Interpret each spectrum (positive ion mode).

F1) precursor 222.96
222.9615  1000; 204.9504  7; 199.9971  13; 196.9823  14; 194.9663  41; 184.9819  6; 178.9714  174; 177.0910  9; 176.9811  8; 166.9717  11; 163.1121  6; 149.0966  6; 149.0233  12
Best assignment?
Likely inorganic or metal-containing ion. It comes off at 0.4 min.

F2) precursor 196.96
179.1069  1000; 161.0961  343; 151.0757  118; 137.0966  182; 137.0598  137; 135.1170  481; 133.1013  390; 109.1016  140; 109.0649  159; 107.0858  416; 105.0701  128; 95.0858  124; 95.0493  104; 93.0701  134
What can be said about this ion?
Likely inorganic or metal-containing ion. This scan alone may not settle the call. It comes off at 0.5 min.

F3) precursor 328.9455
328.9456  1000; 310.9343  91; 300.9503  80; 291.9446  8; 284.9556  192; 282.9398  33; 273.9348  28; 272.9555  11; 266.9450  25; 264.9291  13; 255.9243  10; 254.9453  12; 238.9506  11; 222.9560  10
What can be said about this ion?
Likely inorganic or metal-containing ion. It comes off at 0.6 min.

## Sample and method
Study organism: Pseudonitzschia
Instrument: Q-Exactive
Sample metadata: setting: coastal seawater site; material: coastal seawater dissolved organic matter; extract: unfiltered
Project: Pseudonitzschia Metabolomes
